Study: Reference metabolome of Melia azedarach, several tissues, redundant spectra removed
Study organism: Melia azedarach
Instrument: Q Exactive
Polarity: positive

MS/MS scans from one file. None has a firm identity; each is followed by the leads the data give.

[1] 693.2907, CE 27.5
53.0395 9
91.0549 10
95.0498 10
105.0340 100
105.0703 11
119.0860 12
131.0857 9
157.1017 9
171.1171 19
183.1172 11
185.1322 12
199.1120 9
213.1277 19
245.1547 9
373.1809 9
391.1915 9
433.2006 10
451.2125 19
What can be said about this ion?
Ion C38H45O12+, likely [M+H]+ of C38H44O12; structure open. Likely class: Prenol lipids. Estimated probability 0.82.
Annotated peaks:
- 451.2125 C27H31O6+
- 391.1915 C25H27O4+
- 373.1809 C25H25O3+
- 245.1547 C16H21O2+
- 213.1277 C15H17O+
- 199.1120 C14H15O+
- 185.1322 C14H17+
- 183.1172 C14H15+
- 171.1171 C13H15+
- 157.1017 C12H13+
- 131.0857 C10H11+
- 119.0860 C9H11+
- 105.0703 C8H9+
- 105.0340 C7H5O+
- 95.0498 C6H7O+
- 91.0549 C7H7+
- 53.0395 C4H5+

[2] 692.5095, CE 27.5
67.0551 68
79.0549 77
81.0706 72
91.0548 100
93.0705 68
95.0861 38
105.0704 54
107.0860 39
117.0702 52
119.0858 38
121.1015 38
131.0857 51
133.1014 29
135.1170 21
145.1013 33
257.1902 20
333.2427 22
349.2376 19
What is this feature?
Tentative formulas, best first: C40H70NO8+ (94% of fragment height). The first would be C40H69NO8 as [M+H]+. Assuming C40H70NO8+: main product ions: 349.2376 C21H33O4+, 333.2427 C21H33O3+, 257.1902 C18H25O+, 145.1013 C11H13+, 135.1170 C10H15+, 133.1014 C10H13+, 131.0857 C10H11+, 121.1015 C9H13+, 119.0858 C9H11+, 117.0702 C9H9+, 107.0860 C8H11+, 105.0704 C8H9+, 95.0861 C7H11+, 93.0705 C7H9+, 91.0548 C7H7+, 81.0706 C6H9+, 79.0549 C6H7+, 67.0551 C5H7+.

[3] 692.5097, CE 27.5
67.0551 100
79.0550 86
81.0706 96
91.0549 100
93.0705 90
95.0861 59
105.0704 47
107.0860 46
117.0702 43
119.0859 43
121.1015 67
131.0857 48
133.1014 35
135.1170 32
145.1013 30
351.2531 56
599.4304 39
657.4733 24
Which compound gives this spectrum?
Precursor loses H2O + NH3 to 657.4733. By mass alone: 145.1013 C11H13+, 135.1170 C10H15+, 133.1014 C10H13+, 131.0857 C10H11+, 121.1015 C9H13+, 119.0859 C9H11+, 117.0702 C9H9+, 107.0860 C8H11+, 105.0704 C8H9+, 95.0861 C7H11+, 93.0705 C7H9+, 91.0549 C7H7+, 81.0706 C6H9+, 79.0550 C6H7+.

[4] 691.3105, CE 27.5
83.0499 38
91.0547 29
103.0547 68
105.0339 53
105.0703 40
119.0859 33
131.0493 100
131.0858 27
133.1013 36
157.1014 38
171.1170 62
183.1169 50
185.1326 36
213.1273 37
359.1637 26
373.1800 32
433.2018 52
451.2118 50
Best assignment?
Tentative formulas, best first: C37H48NaO11+ (100% of fragment height). By mass alone: 171.1170 C13H15+, 157.1014 C12H13+, 133.1013 C10H13+, 131.0858 C10H11+, 119.0859 C9H11+, 105.0703 C8H9+, 103.0547 C8H7+, 91.0547 C7H7+, 83.0499 C5H7O+.

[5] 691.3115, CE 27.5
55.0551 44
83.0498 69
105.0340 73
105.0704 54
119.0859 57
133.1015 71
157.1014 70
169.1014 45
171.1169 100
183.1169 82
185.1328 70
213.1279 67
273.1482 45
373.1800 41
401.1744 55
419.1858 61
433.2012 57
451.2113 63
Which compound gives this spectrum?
By mass alone: 171.1169 C13H15+, 169.1014 C13H13+, 157.1014 C12H13+, 133.1015 C10H13+, 119.0859 C9H11+, 105.0704 C8H9+, 83.0498 C5H7O+.

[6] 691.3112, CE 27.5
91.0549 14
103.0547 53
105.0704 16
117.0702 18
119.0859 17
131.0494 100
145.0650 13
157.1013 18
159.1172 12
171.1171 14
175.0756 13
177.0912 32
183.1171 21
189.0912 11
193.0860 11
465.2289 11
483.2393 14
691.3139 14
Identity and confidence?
Tentative formulas, best first: C39H47O11+ (100% of fragment height). The first would be C39H46O11 as [M+H]+. Assuming C39H47O11+: fragments: 483.2393 C28H35O7+, 465.2289 C28H33O6+, 193.0860 C11H13O3+, 189.0912 C12H13O2+, 183.1171 C14H15+, 177.0912 C11H13O2+, 175.0756 C11H11O2+, 171.1171 C13H15+, 159.1172 C12H15+, 157.1013 C12H13+, 145.0650 C10H9O+, 131.0494 C9H7O+, 119.0859 C9H11+, 117.0702 C9H9+, 105.0704 C8H9+, 103.0547 C8H7+, 91.0549 C7H7+.

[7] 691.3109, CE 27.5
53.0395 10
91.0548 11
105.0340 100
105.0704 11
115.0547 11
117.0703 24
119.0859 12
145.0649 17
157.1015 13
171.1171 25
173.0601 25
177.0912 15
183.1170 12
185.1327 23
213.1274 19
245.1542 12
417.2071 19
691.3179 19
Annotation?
Tentative formulas, best first: C39H47O11+ (96% of fragment height). The first would be C39H46O11 as [M+H]+. Assuming C39H47O11+: fragments: 417.2071 C27H29O4+, 245.1542 C16H21O2+, 213.1274 C15H17O+, 185.1327 C14H17+, 183.1170 C14H15+, 177.0912 C11H13O2+, 173.0601 C11H9O2+, 171.1171 C13H15+, 157.1015 C12H13+, 145.0649 C10H9O+, 119.0859 C9H11+, 117.0703 C9H9+, 115.0547 C9H7+, 105.0704 C8H9+, 105.0340 C7H5O+, 91.0548 C7H7+, 53.0395 C4H5+.

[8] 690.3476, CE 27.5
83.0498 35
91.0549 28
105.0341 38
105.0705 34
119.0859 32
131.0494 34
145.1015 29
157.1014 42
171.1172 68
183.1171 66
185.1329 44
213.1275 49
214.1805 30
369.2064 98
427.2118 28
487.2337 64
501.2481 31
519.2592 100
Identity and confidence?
Best ion formula, uncertain: C36H52NO12+. Estimated probability 0.58.
Annotated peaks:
- 519.2592 C28H39O9+
- 501.2481 C28H37O8+
- 487.2337 C27H35O8+
- 427.2118 C25H31O6+
- 369.2064 C23H29O4+
- 214.1805 C12H24NO2+
- 213.1275 C15H17O+
- 185.1329 C14H17+
- 183.1171 C14H15+
- 171.1172 C13H15+
- 157.1014 C12H13+
- 145.1015 C11H13+
- 131.0494 C9H7O+
- 119.0859 C9H11+
- 105.0705 C8H9+
- 105.0341 C7H5O+
- 91.0549 C7H7+
- 83.0498 C5H7O+

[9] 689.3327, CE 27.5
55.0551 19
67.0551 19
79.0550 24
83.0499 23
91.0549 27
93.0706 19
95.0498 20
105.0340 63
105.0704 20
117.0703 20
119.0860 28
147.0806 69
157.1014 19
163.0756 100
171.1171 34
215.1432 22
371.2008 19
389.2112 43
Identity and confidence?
Ion C40H49O10+, likely [M+H]+ of C40H48O10; structure open. Estimated probability 0.75.
Annotated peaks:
- 389.2112 C26H29O3+
- 371.2008 C26H27O2+
- 215.1432 C15H19O+
- 171.1171 C13H15+
- 163.0756 C10H11O2+
- 157.1014 C12H13+
- 147.0806 C10H11O+
- 119.0860 C9H11+
- 117.0703 C9H9+
- 105.0704 C8H9+
- 105.0340 C7H5O+
- 95.0498 C6H7O+
- 93.0706 C7H9+
- 91.0549 C7H7+
- 83.0499 C5H7O+
- 79.0550 C6H7+
- 67.0551 C5H7+
- 55.0551 C4H7+

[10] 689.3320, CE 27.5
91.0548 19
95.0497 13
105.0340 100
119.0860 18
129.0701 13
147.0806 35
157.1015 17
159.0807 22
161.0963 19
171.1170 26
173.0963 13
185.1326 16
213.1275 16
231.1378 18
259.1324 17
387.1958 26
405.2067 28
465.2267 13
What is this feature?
Ion C40H49O10+, likely [M+H]+ of C40H48O10; structure open. Likely class: Prenol lipids. Estimated probability 0.83.
Annotated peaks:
- 405.2067 C26H29O4+
- 387.1958 C26H27O3+
- 231.1378 C15H19O2+
- 213.1275 C15H17O+
- 185.1326 C14H17+
- 173.0963 C12H13O+
- 171.1170 C13H15+
- 161.0963 C11H13O+
- 159.0807 C11H11O+
- 157.1015 C12H13+
- 147.0806 C10H11O+
- 129.0701 C10H9+
- 119.0860 C9H11+
- 105.0340 C7H5O+
- 95.0497 C6H7O+
- 91.0548 C7H7+

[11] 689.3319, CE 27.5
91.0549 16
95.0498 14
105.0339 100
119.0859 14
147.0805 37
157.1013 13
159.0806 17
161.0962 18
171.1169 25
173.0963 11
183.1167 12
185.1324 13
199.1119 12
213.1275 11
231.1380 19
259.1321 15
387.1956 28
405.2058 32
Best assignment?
Ion C40H49O10+, likely [M+H]+ of C40H48O10; structure open. Estimated probability 0.83.
Annotated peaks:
- 405.2058 C26H29O4+
- 387.1956 C26H27O3+
- 231.1380 C15H19O2+
- 213.1275 C15H17O+
- 199.1119 C14H15O+
- 185.1324 C14H17+
- 183.1167 C14H15+
- 173.0963 C12H13O+
- 171.1169 C13H15+
- 161.0962 C11H13O+
- 159.0806 C11H11O+
- 157.1013 C12H13+
- 147.0805 C10H11O+
- 119.0859 C9H11+
- 105.0339 C7H5O+
- 95.0498 C6H7O+
- 91.0549 C7H7+

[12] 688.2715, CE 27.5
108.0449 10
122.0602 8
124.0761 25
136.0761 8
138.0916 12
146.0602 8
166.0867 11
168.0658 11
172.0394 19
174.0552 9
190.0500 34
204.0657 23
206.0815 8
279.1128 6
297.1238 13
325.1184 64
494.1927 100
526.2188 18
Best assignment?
Best ion formula, uncertain: C33H42N3O13+. Estimated probability 0.72.
Annotated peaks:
- 526.2188 C27H32N3O8+
- 494.1927 C26H28N3O7+
- 325.1184 C18H17N2O4+
- 297.1238 C17H17N2O3+
- 279.1128 C17H15N2O2+
- 206.0815 C11H12NO3+
- 204.0657 C11H10NO3+
- 190.0500 C10H8NO3+
- 174.0552 C10H8NO2+
- 172.0394 C10H6NO2+
- 168.0658 C8H10NO3+
- 166.0867 C9H12NO2+
- 146.0602 C9H8NO+
- 138.0916 C8H12NO+
- 136.0761 C8H10NO+
- 124.0761 C7H10NO+
- 122.0602 C7H8NO+
- 108.0449 C6H6NO+

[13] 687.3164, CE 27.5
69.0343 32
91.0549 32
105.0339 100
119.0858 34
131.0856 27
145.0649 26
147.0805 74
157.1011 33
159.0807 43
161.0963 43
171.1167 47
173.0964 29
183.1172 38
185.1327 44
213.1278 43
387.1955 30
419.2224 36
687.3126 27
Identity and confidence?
[M+H]+ of C40H46O10; a weak lead is 1-O-Deacetyl-1-O-benzoylohchinolide B, CC=C(C)C(=O)OC1C2OCC3(C)C(OC(C)=O)CC(OC(=O)c4ccccc4)C(C)(C23)C2CC(=O)OC3CC(c4ccoc4)C(C)=C3C12C or something close to it. Estimated probability 0.51.
Annotated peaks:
- 687.3126 C40H47O10+ (precursor)
- 419.2224 C27H31O4+
- 387.1955 C26H27O3+
- 213.1278 C15H17O+
- 185.1327 C14H17+
- 183.1172 C14H15+
- 173.0964 C12H13O+
- 171.1167 C13H15+
- 161.0963 C11H13O+
- 159.0807 C11H11O+
- 157.1011 C12H13+
- 147.0805 C10H11O+
- 145.0649 C10H9O+
- 131.0856 C10H11+
- 119.0858 C9H11+
- 105.0339 C7H5O+
- 91.0549 C7H7+
- 69.0343 C4H5O+
Candidates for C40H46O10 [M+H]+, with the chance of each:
- 1-O-Deacetyl-1-O-benzoylohchinolide B, CC=C(C)C(=O)OC1C2OCC3(C)C(OC(C)=O)CC(OC(=O)c4ccccc4)C(C)(C23)C2CC(=O)OC3CC(c4ccoc4)C(C)=C3C12C 0.10
- 1-O-Deacetyl-1-O-tigloylohchinolide A, CC=C(C)C(=O)OC1CC(OC(C)=O)C2(C)COC3C(OC(=O)c4ccccc4)C4(C)C5=C(C)C(c6ccoc6)CC5OC(=O)CC4C1(C)C32 0.05
- other 0.85

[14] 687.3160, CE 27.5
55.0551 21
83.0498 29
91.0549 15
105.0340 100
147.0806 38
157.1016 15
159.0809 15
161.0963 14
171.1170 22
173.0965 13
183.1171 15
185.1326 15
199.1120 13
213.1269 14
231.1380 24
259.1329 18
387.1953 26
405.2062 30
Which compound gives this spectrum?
[M+H]+ of C40H46O10; a weak lead is 1-O-Deacetyl-1-O-benzoylohchinolide B, CC=C(C)C(=O)OC1C2OCC3(C)C(OC(C)=O)CC(OC(=O)c4ccccc4)C(C)(C23)C2CC(=O)OC3CC(c4ccoc4)C(C)=C3C12C or something close to it. Estimated probability 0.51.
Annotated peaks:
- 405.2062 C26H29O4+
- 387.1953 C26H27O3+
- 259.1329 C16H19O3+
- 231.1380 C15H19O2+
- 199.1120 C14H15O+
- 185.1326 C14H17+
- 183.1171 C14H15+
- 173.0965 C12H13O+
- 171.1170 C13H15+
- 161.0963 C11H13O+
- 159.0809 C11H11O+
- 157.1016 C12H13+
- 147.0806 C10H11O+
- 105.0340 C7H5O+
- 91.0549 C7H7+
- 83.0498 C5H7O+
- 55.0551 C4H7+
Candidates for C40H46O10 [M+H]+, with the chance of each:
- 1-O-Deacetyl-1-O-benzoylohchinolide B, CC=C(C)C(=O)OC1C2OCC3(C)C(OC(C)=O)CC(OC(=O)c4ccccc4)C(C)(C23)C2CC(=O)OC3CC(c4ccoc4)C(C)=C3C12C 0.10
- 1-O-Deacetyl-1-O-tigloylohchinolide A, CC=C(C)C(=O)OC1CC(OC(C)=O)C2(C)COC3C(OC(=O)c4ccccc4)C4(C)C5=C(C)C(c6ccoc6)CC5OC(=O)CC4C1(C)C32 0.05
- other 0.85

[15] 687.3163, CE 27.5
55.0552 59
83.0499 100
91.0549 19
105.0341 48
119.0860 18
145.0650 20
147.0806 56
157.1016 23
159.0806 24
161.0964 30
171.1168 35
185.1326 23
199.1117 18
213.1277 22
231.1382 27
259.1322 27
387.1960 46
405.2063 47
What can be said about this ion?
[M+H]+ of C40H46O10; a weak lead is 1-O-Deacetyl-1-O-benzoylohchinolide B, CC=C(C)C(=O)OC1C2OCC3(C)C(OC(C)=O)CC(OC(=O)c4ccccc4)C(C)(C23)C2CC(=O)OC3CC(c4ccoc4)C(C)=C3C12C or something close to it. Estimated probability 0.51.
Annotated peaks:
- 405.2063 C26H29O4+
- 387.1960 C26H27O3+
- 231.1382 C15H19O2+
- 213.1277 C15H17O+
- 199.1117 C14H15O+
- 185.1326 C14H17+
- 171.1168 C13H15+
- 161.0964 C11H13O+
- 159.0806 C11H11O+
- 157.1016 C12H13+
- 147.0806 C10H11O+
- 145.0650 C10H9O+
- 119.0860 C9H11+
- 105.0341 C7H5O+
- 91.0549 C7H7+
- 83.0499 C5H7O+
- 55.0552 C4H7+
Candidates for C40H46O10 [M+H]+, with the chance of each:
- 1-O-Deacetyl-1-O-benzoylohchinolide B, CC=C(C)C(=O)OC1C2OCC3(C)C(OC(C)=O)CC(OC(=O)c4ccccc4)C(C)(C23)C2CC(=O)OC3CC(c4ccoc4)C(C)=C3C12C 0.10
- 1-O-Deacetyl-1-O-tigloylohchinolide A, CC=C(C)C(=O)OC1CC(OC(C)=O)C2(C)COC3C(OC(=O)c4ccccc4)C4(C)C5=C(C)C(c6ccoc6)CC5OC(=O)CC4C1(C)C32 0.05
- other 0.85
